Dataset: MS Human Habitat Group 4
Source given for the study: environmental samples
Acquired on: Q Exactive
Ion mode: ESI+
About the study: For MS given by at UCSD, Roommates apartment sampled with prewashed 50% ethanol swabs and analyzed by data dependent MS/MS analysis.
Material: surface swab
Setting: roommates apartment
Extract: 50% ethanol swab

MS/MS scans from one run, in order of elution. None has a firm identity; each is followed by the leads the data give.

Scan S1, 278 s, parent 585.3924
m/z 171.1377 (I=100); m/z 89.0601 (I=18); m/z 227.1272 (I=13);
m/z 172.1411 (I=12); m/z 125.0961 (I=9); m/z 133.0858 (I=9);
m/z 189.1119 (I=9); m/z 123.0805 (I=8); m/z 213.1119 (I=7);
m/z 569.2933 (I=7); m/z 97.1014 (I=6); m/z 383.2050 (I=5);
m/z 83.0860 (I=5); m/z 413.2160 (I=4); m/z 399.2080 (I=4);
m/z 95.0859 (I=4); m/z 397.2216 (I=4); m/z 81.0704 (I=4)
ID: Fragments with one fitting formula: 123.0805 C8H11O+, 97.1014 C7H13+, 89.0601 C4H9O2+. Formula candidates: C39H53O4+ (72% of fragment height).

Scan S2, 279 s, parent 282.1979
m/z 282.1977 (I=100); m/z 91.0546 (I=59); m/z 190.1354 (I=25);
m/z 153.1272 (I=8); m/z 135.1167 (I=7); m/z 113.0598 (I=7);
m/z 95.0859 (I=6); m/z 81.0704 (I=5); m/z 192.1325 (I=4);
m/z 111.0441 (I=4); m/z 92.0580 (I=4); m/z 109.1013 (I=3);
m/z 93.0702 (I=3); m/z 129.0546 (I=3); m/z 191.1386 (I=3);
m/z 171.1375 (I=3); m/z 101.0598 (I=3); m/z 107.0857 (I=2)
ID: Fragments with one fitting formula: 135.1167 C10H15+, 109.1013 C8H13+, 95.0859 C7H11+, 93.0702 C7H9+, 91.0546 C7H7+, 81.0704 C6H9+.

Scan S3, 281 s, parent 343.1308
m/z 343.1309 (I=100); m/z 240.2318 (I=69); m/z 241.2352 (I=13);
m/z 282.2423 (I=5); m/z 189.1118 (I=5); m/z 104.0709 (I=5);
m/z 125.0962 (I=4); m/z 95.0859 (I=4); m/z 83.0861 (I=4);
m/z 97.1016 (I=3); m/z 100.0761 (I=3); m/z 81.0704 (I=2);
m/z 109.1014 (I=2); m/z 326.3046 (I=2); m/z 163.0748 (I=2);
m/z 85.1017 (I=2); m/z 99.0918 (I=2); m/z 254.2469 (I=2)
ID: Fragments with one fitting formula: 125.0962 C8H13O+, 104.0709 C4H10NO2+, 95.0859 C7H11+, 83.0861 C6H11+.

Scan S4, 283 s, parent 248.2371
m/z 248.2368 (I=100) precursor; m/z 91.0546 (I=43) C7H7+; m/z 156.1745 (I=23) C10H22N+ (C7H8 lost);
m/z 92.0579 (I=4); m/z 157.1781 (I=3)
ID: [M]+ of C17H30N; best candidate, uncertain: Benzyl-dimethyl-octylammonium, CCCCCCCC[N+](C)(C)Cc1ccccc1.
Structure candidates for C17H30N [M]+, most likely first: Benzyl-dimethyl-octylammonium, CCCCCCCC[N+](C)(C)Cc1ccccc1: 64%; not listed: 36%

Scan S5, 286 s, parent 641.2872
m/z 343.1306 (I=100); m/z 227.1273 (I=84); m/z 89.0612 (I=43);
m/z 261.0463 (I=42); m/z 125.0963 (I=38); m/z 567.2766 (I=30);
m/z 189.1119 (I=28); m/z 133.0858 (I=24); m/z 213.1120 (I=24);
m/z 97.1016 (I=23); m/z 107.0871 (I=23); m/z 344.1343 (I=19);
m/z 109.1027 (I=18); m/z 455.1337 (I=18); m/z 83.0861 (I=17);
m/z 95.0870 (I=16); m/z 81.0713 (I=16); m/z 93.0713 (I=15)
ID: Fragments with one fitting formula: 125.0963 C8H13O+, 97.1016 C7H13+, 83.0861 C6H11+.

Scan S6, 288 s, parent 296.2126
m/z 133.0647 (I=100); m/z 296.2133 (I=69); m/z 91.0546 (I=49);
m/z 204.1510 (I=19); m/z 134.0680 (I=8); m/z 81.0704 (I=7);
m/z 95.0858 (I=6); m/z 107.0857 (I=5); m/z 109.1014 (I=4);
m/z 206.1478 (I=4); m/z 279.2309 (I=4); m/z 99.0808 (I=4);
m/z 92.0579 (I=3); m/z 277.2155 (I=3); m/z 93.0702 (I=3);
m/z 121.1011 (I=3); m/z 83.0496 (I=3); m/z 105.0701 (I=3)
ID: Fragments with one fitting formula: 95.0858 C7H11+, 91.0546 C7H7+, 81.0704 C6H9+.

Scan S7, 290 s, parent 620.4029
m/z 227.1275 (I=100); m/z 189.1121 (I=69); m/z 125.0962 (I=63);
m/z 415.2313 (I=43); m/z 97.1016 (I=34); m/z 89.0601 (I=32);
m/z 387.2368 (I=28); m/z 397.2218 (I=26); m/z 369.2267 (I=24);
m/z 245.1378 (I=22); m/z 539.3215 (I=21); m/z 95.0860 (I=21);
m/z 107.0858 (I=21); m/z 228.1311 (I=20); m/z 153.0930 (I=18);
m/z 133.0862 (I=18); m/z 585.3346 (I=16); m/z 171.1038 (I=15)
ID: Fragments with one fitting formula: 125.0962 C8H13O+, 107.0858 C8H11+, 97.1016 C7H13+, 95.0860 C7H11+, 89.0601 C4H9O2+.

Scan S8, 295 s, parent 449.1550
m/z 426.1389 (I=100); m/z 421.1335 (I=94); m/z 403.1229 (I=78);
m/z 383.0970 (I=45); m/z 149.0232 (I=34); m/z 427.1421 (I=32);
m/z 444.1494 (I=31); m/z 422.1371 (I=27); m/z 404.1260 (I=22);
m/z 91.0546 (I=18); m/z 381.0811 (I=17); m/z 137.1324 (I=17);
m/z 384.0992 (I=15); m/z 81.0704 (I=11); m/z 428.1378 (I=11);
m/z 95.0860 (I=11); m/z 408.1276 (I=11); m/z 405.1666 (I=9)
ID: Fragments with one fitting formula: 137.1324 C10H17+, 95.0860 C7H11+, 91.0546 C7H7+, 81.0704 C6H9+.

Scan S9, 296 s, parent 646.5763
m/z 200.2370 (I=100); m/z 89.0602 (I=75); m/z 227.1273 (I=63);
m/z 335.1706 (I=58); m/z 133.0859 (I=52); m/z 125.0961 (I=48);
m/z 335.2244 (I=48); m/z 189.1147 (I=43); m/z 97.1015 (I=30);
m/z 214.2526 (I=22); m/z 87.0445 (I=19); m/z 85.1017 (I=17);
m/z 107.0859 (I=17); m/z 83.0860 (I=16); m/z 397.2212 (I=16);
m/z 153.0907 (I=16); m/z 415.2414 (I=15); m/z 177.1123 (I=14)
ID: Fragments with one fitting formula: 107.0859 C8H11+, 97.1015 C7H13+, 89.0602 C4H9O2+, 87.0445 C4H7O2+, 85.1017 C6H13+, 83.0860 C6H11+.

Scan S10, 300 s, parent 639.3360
m/z 639.3339 (I=100) precursor; m/z 89.0601 (I=18) C4H9O2+; m/z 230.2475 (I=17);
m/z 227.1273 (I=16) C12H19O4+; m/z 211.0939 (I=14) C9H16NaO4+; m/z 451.2332 (I=13) C24H35O8+;
m/z 125.0961 (I=12) C8H13O+; m/z 133.0859 (I=10); m/z 189.1118 (I=10) C9H17O4+;
m/z 97.1015 (I=10) C7H13+; m/z 225.1133 (I=6) C12H17O4+; m/z 95.0859 (I=5) C7H11+;
m/z 83.0861 (I=5) C6H11+; m/z 437.2138 (I=5) C21H34NaO8+; m/z 107.0857 (I=5) C8H11+;
m/z 452.2348 (I=5); m/z 465.2445 (I=5) C23H38NaO8+; m/z 423.1974 (I=4) C20H32NaO8+
ID: Tentative composition C31H52NaO12+.

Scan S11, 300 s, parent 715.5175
m/z 89.0602 (I=100) C4H9O2+; m/z 117.0912 (I=84) C6H13O2+; m/z 133.0859 (I=49);
m/z 230.2476 (I=28); m/z 87.0445 (I=21) C4H7O2+; m/z 175.1328 (I=20) C9H19O3+;
m/z 635.4343 (I=19) C33H63O11+ (C3H12O2 lost); m/z 85.1016 (I=18) C6H13+; m/z 115.0755 (I=15) C6H11O2+;
m/z 227.1272 (I=12) C12H19O4+; m/z 177.1118 (I=12) C8H17O4+; m/z 447.3460 (I=11);
m/z 357.1468 (I=9); m/z 86.0969 (I=8); m/z 125.0962 (I=8) C8H13O+;
m/z 636.4378 (I=8); m/z 189.1117 (I=7) C9H17O4+; m/z 97.1015 (I=7) C7H13+
ID: [M+H]+ of C36H74O13; best candidate, uncertain: PPG (12), CC(O)COC(C)COC(C)COC(C)COC(C)COC(C)COC(C)COC(C)COC(C)COC(C)COC(C)COC(C)CO. This scan alone may not settle the call.
Structure candidates for C36H74O13 [M+H]+, most likely first: PPG (12), CC(O)COC(C)COC(C)COC(C)COC(C)COC(C)COC(C)COC(C)COC(C)COC(C)COC(C)COC(C)CO: 59%; not listed: 41%

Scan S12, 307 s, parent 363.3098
m/z 89.0601 (I=100); m/z 133.0858 (I=42); m/z 85.1016 (I=18) C6H13+;
m/z 195.1224 (I=13) C8H19O5+; m/z 177.1119 (I=8); m/z 151.0963 (I=5) C6H15O4+;
m/z 239.1484 (I=5); m/z 107.0704 (I=5) C4H11O3+; m/z 363.3100 (I=4) precursor;
m/z 97.1016 (I=3); m/z 90.0633 (I=3); m/z 83.0860 (I=3);
m/z 95.0859 (I=2); m/z 134.0889 (I=2)
ID: [M+H]+ of C20H42O5; a weak lead is 3,6,9,12-Tetraoxatetracosan-1-ol, CCCCCCCCCCCCOCCOCCOCCOCCO or something close to it.
Structure candidates for C20H42O5 [M+H]+, most likely first: 3,6,9,12-Tetraoxatetracosan-1-ol, CCCCCCCCCCCCOCCOCCOCCOCCO: 30%; 2-[2-[2-[2-(3-methylundecoxy)ethoxy]ethoxy]ethoxy]ethanol, CCCCCCCCC(C)CCOCCOCCOCCOCCO: 3%; not listed: 67%

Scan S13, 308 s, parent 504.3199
m/z 89.0601 (I=100) C4H9O2+; m/z 407.3362 (I=80) C22H47O6+ (H3NO3S lost); m/z 133.0859 (I=60);
m/z 239.1485 (I=24) C10H23O6+; m/z 408.3394 (I=23); m/z 85.1017 (I=17) C6H13+;
m/z 177.1119 (I=13) C8H17O4+; m/z 440.1546 (I=10); m/z 504.3182 (I=7) precursor;
m/z 257.2469 (I=7) C16H33O2+; m/z 417.1385 (I=6); m/z 435.1490 (I=5);
m/z 90.0634 (I=5); m/z 97.1016 (I=5) C7H13+; m/z 134.0891 (I=5);
m/z 151.0962 (I=4) C6H15O4+; m/z 87.0445 (I=4); m/z 195.1227 (I=3)
ID: Likely C12-alkyl-5-ethoxy-sulfate, CCCCCCCCCCCCOCCOCCOCCOCCOCCOS(=O)(=O)O or a close isomer (C22H46O9S, [M+NH4]+).
Structure candidates for C22H46O9S [M+NH4]+, most likely first: C12-alkyl-5-ethoxy-sulfate, CCCCCCCCCCCCOCCOCCOCCOCCOCCOS(=O)(=O)O: 73%; not listed: 27%

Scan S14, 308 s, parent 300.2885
m/z 300.2889 (I=100) precursor; m/z 239.2365 (I=37) C16H31O+ (C2H7NO lost); m/z 100.0760 (I=32) C5H10NO+;
m/z 104.0708 (I=18) C4H10NO2+; m/z 268.2630 (I=16) C17H34NO+ (CH4O lost); m/z 240.2352 (I=11);
m/z 95.0859 (I=8) C7H11+; m/z 269.2664 (I=8); m/z 99.0920 (I=7);
m/z 109.1013 (I=5) C8H13+; m/z 85.1016 (I=5) C6H13+; m/z 81.0703 (I=5) C6H9+;
m/z 83.0860 (I=4) C6H11+; m/z 282.2787 (I=4) C18H36NO+ (H2O lost); m/z 97.1014 (I=3) C7H13+;
m/z 240.2679 (I=3) C16H34N+ (C2H4O2 lost); m/z 118.0864 (I=2) C5H12NO2+; m/z 101.0792 (I=2)
ID: Ion C18H38NO2+, likely [M+H]+ of C18H37NO2; structure open.

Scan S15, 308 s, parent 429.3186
m/z 429.3181 (I=100) precursor; m/z 98.9845 (I=31); m/z 208.9529 (I=6);
m/z 89.0601 (I=4); m/z 75.0002 (I=2); m/z 210.9500 (I=2);
m/z 133.0859 (I=2); m/z 95.0859 (I=1) C7H11+; m/z 81.0705 (I=1);
m/z 311.2946 (I=1); m/z 85.1015 (I=1); m/z 320.9195 (I=1);
m/z 109.1014 (I=1); m/z 121.1012 (I=1); m/z 318.9222 (I=1);
m/z 83.0860 (I=1); m/z 97.1015 (I=1); m/z 125.0959 (I=1)
ID: [M+Na]+ of C22H46O6; a weak lead is Laureth-5, CCCCCCCCCCCCOCCOCCOCCOCCOCCO or something close to it. This ion alone may not settle the call.

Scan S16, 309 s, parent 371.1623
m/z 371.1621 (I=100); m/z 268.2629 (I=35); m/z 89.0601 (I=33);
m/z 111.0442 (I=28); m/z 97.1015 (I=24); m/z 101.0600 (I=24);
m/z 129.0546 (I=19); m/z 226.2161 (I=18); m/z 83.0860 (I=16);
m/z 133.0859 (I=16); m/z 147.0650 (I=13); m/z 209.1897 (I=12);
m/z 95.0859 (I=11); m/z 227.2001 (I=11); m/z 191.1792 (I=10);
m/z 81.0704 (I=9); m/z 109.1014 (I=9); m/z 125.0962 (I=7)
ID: Fragments with one fitting formula: 125.0962 C8H13O+, 111.0442 C6H7O2+, 109.1014 C8H13+, 101.0600 C5H9O2+, 97.1015 C7H13+, 95.0859 C7H11+, 89.0601 C4H9O2+, 83.0860 C6H11+, 81.0704 C6H9+.

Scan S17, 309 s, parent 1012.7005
m/z 89.0602 (I=100) C4H9O2+; m/z 133.0859 (I=48); m/z 87.0445 (I=20) C4H7O2+;
m/z 85.1017 (I=20) C6H13+; m/z 177.1119 (I=17) C8H17O4+; m/z 117.0912 (I=13) C6H13O2+;
m/z 131.0703 (I=6) C6H11O3+; m/z 229.2160 (I=5) C14H29O2+; m/z 90.0633 (I=4);
m/z 371.1616 (I=4); m/z 175.0963 (I=3); m/z 273.2419 (I=3);
m/z 447.3460 (I=3); m/z 141.1637 (I=3); m/z 185.1897 (I=3);
m/z 83.0860 (I=3); m/z 161.1169 (I=3); m/z 134.0892 (I=3)
ID: Ion C48H102NO20+, likely [M+NH4]+ of C48H98O20; structure open.
Structure candidates for C48H98O20 [M+NH4]+, most likely first: CCCCCCCCCCOCCOCCOCCOCCOCCOCCOCCOCCOCCOCCOCCOCCOCCOCCOCCOCCOCCOCCOCCO: 46%; not listed: 54%

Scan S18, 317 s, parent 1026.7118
m/z 89.0601 (I=100) C4H9O2+; m/z 133.0858 (I=54); m/z 87.0445 (I=23) C4H7O2+;
m/z 85.1017 (I=17) C6H13+; m/z 177.1119 (I=17) C8H17O4+; m/z 117.0911 (I=13) C6H13O2+;
m/z 131.0703 (I=6) C6H11O3+; m/z 90.0634 (I=4); m/z 243.2316 (I=4) C15H31O2+;
m/z 175.0962 (I=4); m/z 161.1170 (I=3); m/z 134.0891 (I=3);
m/z 221.1380 (I=3); m/z 97.1015 (I=3); m/z 287.2576 (I=3);
m/z 155.1792 (I=3); m/z 99.1171 (I=2); m/z 447.3465 (I=2)
ID: Tentative composition C49H104NO20+.
Structure candidates for C49H100O20 [M+NH4]+, most likely first: CCCCCCCCCCCOCCOCCOCCOCCOCCOCCOCCOCCOCCOCCOCCOCCOCCOCCOCCOCCOCCOCCOCCO: 45%; not listed: 55%

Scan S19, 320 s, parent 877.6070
m/z 89.0601 (I=100) C4H9O2+; m/z 133.0858 (I=51); m/z 87.0445 (I=19) C4H7O2+;
m/z 85.1016 (I=18) C6H13+; m/z 177.1118 (I=13) C8H17O4+; m/z 117.0911 (I=11) C6H13O2+;
m/z 131.0702 (I=5) C6H11O3+; m/z 90.0634 (I=5); m/z 134.0891 (I=3);
m/z 99.1172 (I=3); m/z 155.1792 (I=3); m/z 175.0964 (I=3);
m/z 97.1015 (I=3); m/z 243.2313 (I=2); m/z 161.1170 (I=2)
ID: Tentative composition C43H89O17+. This ion alone may not settle the call.

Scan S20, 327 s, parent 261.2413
m/z 89.0601 (I=100); m/z 107.0705 (I=77) C4H11O3+; m/z 85.1016 (I=34) C6H13+;
m/z 90.0634 (I=5); m/z 108.0738 (I=5); m/z 86.1049 (I=3);
m/z 99.1171 (I=2)
ID: Likely 2-(2-undecoxyethoxy)ethanol, CCCCCCCCCCCOCCOCCO or a close isomer (C15H32O3, [M+H]+). Likely class: Organooxygen compounds.
Structure candidates for C15H32O3 [M+H]+, most likely first: 2-(2-undecoxyethoxy)ethanol, CCCCCCCCCCCOCCOCCO: 72%; not listed: 28%

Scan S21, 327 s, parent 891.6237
m/z 89.0601 (I=100) C4H9O2+; m/z 133.0858 (I=52); m/z 87.0445 (I=24) C4H7O2+;
m/z 85.1016 (I=17) C6H13+; m/z 117.0911 (I=13) C6H13O2+; m/z 177.1118 (I=13) C8H17O4+;
m/z 131.0701 (I=5) C6H11O3+; m/z 90.0634 (I=4); m/z 447.3463 (I=4);
m/z 97.1015 (I=4); m/z 134.0892 (I=3); m/z 175.0960 (I=3);
m/z 107.0705 (I=2); m/z 111.1169 (I=2); m/z 257.2469 (I=2);
m/z 99.1169 (I=2); m/z 161.1172 (I=2)
ID: Tentative composition C44H91O17+. This ion alone may not settle the call.

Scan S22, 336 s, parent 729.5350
m/z 255.2314 (I=100) C16H31O2+; m/z 89.0601 (I=82) C4H9O2+; m/z 133.0858 (I=44);
m/z 177.1119 (I=12) C8H17O4+; m/z 87.0445 (I=11) C4H7O2+; m/z 85.1017 (I=10) C6H13+;
m/z 256.2347 (I=10); m/z 117.0911 (I=6) C6H13O2+; m/z 90.0634 (I=3);
m/z 131.0702 (I=3); m/z 97.1016 (I=3); m/z 134.0892 (I=2)
ID: Tentative composition C37H77O13+. This scan alone may not settle the call.

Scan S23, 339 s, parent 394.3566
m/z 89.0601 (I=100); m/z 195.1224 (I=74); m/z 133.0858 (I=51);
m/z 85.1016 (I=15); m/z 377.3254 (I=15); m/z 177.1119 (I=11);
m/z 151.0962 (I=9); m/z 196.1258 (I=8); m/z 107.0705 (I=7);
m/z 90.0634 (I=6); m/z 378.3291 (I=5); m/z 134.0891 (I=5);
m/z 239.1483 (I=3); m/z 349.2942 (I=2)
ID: Fragments with one fitting formula: 107.0705 C4H11O3+, 89.0601 C4H9O2+, 85.1016 C6H13+.

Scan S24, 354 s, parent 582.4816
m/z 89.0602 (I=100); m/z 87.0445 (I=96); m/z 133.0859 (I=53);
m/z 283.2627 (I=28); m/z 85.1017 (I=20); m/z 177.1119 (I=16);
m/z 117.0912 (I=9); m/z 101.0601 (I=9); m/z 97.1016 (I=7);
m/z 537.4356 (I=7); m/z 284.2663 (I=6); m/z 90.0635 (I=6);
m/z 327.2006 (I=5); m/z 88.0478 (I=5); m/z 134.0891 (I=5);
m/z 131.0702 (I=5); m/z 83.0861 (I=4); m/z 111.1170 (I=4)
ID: Fragments with one fitting formula: 117.0912 C6H13O2+, 101.0601 C5H9O2+, 97.1016 C7H13+, 89.0602 C4H9O2+, 87.0445 C4H7O2+, 85.1017 C6H13+.

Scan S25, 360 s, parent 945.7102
m/z 173.1535 (I=100) C10H21O2+; m/z 115.1119 (I=67) C7H15O+; m/z 117.0912 (I=57) C6H13O2+;
m/z 89.0602 (I=19) C4H9O2+; m/z 447.3459 (I=13) C28H47O4+; m/z 101.0964 (I=12) C6H13O+;
m/z 311.2936 (I=11) C20H39O2+; m/z 174.1570 (I=11); m/z 133.0859 (I=10);
m/z 175.1327 (I=9) C9H19O3+; m/z 115.0757 (I=8) C6H11O2+; m/z 231.1949 (I=7) C13H27O3+;
m/z 87.0445 (I=6) C4H7O2+; m/z 97.1015 (I=5) C7H13+; m/z 99.0809 (I=4) C6H11O+;
m/z 116.1153 (I=4); m/z 159.1377 (I=4); m/z 118.0943 (I=4)
ID: Tentative composition C49H101O16+. This ion alone may not settle the call.
